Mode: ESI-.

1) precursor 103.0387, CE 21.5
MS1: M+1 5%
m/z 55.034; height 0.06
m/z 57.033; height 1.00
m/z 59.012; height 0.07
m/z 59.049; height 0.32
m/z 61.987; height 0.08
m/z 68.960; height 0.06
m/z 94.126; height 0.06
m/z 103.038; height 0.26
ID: Losses from the precursor: CO2 to 59.049, CH2O2 to 57.033. Elutes at 29.9 min.

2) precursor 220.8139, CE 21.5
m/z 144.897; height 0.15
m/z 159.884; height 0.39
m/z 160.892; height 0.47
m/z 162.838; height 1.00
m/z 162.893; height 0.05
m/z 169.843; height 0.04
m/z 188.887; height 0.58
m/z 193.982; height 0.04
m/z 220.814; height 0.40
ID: Reads as inorganic or metal-containing ion. Estimated probability 0.80. The spectrum may be mixed. Elutes at 29.9 min.

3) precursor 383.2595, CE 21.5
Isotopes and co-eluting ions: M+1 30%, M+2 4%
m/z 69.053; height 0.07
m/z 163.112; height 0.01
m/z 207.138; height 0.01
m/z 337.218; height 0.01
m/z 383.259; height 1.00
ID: Likely formula C25H36O3 ([M-H]-, ion C25H35O3-). Elutes at 29.9 min.

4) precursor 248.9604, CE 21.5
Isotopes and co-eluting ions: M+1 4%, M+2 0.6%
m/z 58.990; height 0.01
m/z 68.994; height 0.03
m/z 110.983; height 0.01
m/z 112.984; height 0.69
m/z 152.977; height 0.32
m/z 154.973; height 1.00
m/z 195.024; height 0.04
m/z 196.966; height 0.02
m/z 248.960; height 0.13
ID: Reads as inorganic or metal-containing ion. Estimated probability 0.80. Elutes at 29.8 min.

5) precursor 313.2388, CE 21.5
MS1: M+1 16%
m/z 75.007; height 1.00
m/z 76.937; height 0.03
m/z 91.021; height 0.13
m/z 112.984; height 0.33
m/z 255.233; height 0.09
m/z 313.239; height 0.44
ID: Likely formula C18H34O4 ([M-H]-, ion C18H33O4-). Elutes at 29.8 min.

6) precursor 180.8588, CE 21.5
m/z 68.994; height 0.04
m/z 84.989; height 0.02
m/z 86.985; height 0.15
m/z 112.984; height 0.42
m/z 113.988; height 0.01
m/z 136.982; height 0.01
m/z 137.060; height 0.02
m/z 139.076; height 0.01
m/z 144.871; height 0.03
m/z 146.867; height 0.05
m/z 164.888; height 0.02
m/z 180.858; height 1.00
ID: Reads as inorganic or metal-containing ion. Estimated probability 0.80. The spectrum may be mixed. Elutes at 29.8 min.

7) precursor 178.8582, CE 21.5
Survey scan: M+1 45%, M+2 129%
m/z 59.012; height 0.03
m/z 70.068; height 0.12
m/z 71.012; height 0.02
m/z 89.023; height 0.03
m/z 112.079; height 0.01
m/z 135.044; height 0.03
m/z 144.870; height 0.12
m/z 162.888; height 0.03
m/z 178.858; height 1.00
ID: Reads as inorganic or metal-containing ion. This scan alone may not settle the call. Estimated probability 0.78. Elutes at 29.9 min.

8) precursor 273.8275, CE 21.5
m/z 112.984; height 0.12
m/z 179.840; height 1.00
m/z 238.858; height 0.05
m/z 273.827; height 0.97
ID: Reads as inorganic or metal-containing ion. This scan alone may not settle the call. Estimated probability 0.78. Elutes at 29.9 min.

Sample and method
Organism: Solanum lycopersicum
Acquired on: Thermo Q Exactive Plus Orbitrap
Run details: material: roots; extract: isopropanol/chloroform/methanol lipid extraction; treatment: hypoxia (48 h waterlogging); strain: Moneymaker; method: C30 reversed phase, negative mode; chromatography: Reversed phase; Thermo Accucore C30 (150 x 2.1mm,2.6um)
Data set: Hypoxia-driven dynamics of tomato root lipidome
